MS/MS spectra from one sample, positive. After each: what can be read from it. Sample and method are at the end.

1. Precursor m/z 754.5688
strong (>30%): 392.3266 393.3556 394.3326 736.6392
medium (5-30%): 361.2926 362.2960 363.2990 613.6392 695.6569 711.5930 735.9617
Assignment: Best ion formula, uncertain: C43H79NO7P+. What was isolated is the M+2 isotope of that ion. Retention 22.1 min.

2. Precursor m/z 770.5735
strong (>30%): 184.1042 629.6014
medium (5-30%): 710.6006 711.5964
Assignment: Best ion formula, uncertain: C43H81NO8P+. Retention 21.9 min.

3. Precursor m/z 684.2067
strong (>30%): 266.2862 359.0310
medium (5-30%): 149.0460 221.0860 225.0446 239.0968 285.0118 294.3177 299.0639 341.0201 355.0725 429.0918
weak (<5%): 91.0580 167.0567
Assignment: Likely siloxane background ion. Estimated probability 0.95. Retention 22.0 min.

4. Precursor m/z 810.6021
strong (>30%): 146.9828 [C2H5NaO4P+] 605.5544 [C39H73O4+] 627.5364 [C39H72NaO4+]
medium (5-30%): 751.5295 [C41H77NaO8P+] 810.6035 [C44H86NNaO8P+ (precursor)]
weak (<5%): 184.0745
Assignment: The ion is C44H86NNaO8P+. A better scan would help confirm this. Estimated probability 0.92. Retention 22.2 min.

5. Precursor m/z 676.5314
strong (>30%): 364.2502 [C21H34NO4+]
medium (5-30%): 313.2553 [C22H33O+] 392.2517 658.4908
weak (<5%): 285.2168
Assignment: Best ion formula, uncertain: C37H75NO7P+. A better scan would help confirm this. Estimated probability 0.80. Retention 21.9 min.

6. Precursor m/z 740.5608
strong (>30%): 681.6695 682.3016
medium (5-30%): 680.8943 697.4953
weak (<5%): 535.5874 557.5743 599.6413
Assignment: The ion is C40H80NNaO7P+. A better scan would help confirm this. Some main peaks are unassigned, so the spectrum may be mixed. Retention 21.4 min.

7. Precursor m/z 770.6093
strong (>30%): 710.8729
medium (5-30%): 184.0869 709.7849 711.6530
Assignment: Best ion formula, uncertain: C44H85NO7P+. A better scan would help confirm this. Some main peaks are unassigned, so the spectrum may be mixed. Retention 21.8 min.

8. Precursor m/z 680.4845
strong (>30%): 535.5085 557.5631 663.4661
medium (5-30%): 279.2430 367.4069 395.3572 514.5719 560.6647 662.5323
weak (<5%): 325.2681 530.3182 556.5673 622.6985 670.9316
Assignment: Best ion formula, uncertain: C42H67NO4P+. This ion alone may not settle the call. Retention 21.4 min.

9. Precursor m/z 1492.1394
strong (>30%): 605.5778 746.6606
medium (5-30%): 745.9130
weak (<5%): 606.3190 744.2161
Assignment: Best ion formula, uncertain: C82H161N2O16P2+. This ion alone may not settle the call. Some main peaks are unassigned, so the spectrum may be mixed. Retention 22.5 min.

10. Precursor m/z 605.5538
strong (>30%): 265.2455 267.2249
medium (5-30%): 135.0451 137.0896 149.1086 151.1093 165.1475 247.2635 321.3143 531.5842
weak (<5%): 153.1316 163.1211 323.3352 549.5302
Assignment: Best ion formula, uncertain: C39H73O4+. Some main peaks are unassigned, so the spectrum may be mixed. Retention 22.5 min.

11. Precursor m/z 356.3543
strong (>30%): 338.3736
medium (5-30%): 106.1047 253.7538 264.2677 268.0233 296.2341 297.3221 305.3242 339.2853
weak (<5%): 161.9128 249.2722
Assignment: The ion is C22H46NO2+. Some main peaks are unassigned, so the spectrum may be mixed. Retention 21.4 min.

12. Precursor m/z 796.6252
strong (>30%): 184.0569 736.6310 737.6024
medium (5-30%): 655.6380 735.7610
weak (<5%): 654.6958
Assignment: Best ion formula, uncertain: C46H87NO7P+. A better scan would help confirm this. Retention 21.9 min.

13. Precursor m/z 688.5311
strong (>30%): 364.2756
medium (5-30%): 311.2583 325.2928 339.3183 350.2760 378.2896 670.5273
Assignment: Tentatively the lipid PE 33:0 (C38H76NO8P, [M+H-H2O]+). A better scan would help confirm this. Estimated probability 0.69. Retention 21.2 min.

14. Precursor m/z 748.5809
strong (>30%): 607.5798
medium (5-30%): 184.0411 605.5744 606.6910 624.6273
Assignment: Best ion formula, uncertain: C41H81NO8P+. What was isolated is the M+2 isotope of that ion. Retention 22.5 min.

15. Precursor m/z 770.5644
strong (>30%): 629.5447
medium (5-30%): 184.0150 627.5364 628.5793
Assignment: Best ion formula, uncertain: C43H79NO8P+. What was isolated is the M+2 isotope of that ion. Estimated probability 0.51. Retention 21.2 min.

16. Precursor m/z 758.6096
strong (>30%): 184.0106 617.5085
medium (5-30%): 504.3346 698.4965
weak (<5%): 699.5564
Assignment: Best ion formula, uncertain: C43H85NO7P+. A better scan would help confirm this. Some main peaks are unassigned, so the spectrum may be mixed. Retention 22.0 min.

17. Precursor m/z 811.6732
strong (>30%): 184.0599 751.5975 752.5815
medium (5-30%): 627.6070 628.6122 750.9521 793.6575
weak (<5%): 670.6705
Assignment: Best ion formula, uncertain: C47H92N2O6P+. A better scan would help confirm this. Retention 22.6 min.

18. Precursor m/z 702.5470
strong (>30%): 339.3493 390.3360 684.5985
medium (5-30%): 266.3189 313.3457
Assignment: Best ion formula, uncertain: C39H77NO7P+. A better scan would help confirm this. Retention 21.9 min.

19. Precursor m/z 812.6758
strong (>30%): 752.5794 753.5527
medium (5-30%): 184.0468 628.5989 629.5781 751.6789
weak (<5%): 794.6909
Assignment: Best ion formula, uncertain: C47H92N2O6P+. What was isolated is the M+1 isotope of that ion. Retention 22.4 min.

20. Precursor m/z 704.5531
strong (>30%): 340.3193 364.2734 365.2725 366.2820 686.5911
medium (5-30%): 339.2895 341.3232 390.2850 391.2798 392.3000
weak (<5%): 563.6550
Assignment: Best ion formula, uncertain: C39H77NO7P+. What was isolated is the M+2 isotope of that ion. Retention 21.9 min.

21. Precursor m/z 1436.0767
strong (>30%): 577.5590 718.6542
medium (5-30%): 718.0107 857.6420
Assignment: Best ion formula, uncertain: C78H153N2O16P2+. This ion alone may not settle the call. Some main peaks are unassigned, so the spectrum may be mixed. Retention 21.0 min.

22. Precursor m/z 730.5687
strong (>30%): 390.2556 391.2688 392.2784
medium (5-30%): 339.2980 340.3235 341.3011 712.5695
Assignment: Best ion formula, uncertain: C41H79NO7P+. What was isolated is the M+2 isotope of that ion. Retention 22.0 min.

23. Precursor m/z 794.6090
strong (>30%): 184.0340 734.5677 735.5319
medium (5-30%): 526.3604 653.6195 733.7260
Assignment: Best ion formula, uncertain: C46H85NO7P+. A better scan would help confirm this. Retention 21.7 min.

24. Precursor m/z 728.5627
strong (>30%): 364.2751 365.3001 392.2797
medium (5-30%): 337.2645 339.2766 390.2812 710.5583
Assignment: Best ion formula, uncertain: C41H79NO7P+. Retention 22.4 min.

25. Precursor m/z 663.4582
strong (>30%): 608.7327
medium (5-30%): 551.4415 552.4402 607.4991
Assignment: The ion is C42H64O4P+. A better scan would help confirm this. Some main peaks are unassigned, so the spectrum may be mixed. Retention 21.4 min.

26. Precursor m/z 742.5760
strong (>30%): 537.5276 [C35H69O3+] 683.5030 [C37H73NaO7P+] 742.5768 [C40H82NNaO7P+ (precursor)]
medium (5-30%): 146.9827 [C2H5NaO4P+] 559.5095 [C35H68NaO3+]
Assignment: Best ion formula, uncertain: C40H82NNaO7P+. Likely class: Glycerophospholipids. Estimated probability 0.71. Retention 21.6 min.

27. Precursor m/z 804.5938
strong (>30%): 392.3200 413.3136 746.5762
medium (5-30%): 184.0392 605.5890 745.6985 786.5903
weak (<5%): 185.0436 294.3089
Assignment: Best ion formula, uncertain: C47H83NO7P+. Retention 22.5 min.

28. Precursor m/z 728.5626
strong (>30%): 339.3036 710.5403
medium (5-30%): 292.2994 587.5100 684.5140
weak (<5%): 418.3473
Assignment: Best ion formula, uncertain: C41H79NO7P+. A better scan would help confirm this. Retention 21.9 min.

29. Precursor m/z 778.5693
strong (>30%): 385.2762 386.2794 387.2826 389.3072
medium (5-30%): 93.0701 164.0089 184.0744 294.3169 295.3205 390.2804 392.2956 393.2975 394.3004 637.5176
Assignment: By mass alone: 93.0701 C7H9+. Retention 21.7 min.

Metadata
Organism: Homo sapiens
Mass spectrometer: LTQ Orbitrap Velos
Study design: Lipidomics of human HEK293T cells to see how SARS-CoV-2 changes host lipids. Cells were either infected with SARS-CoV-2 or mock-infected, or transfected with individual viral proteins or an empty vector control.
Strain: HEK293T
Time: 48 h
Treatment: GFP plasmid
Material: cells
Study: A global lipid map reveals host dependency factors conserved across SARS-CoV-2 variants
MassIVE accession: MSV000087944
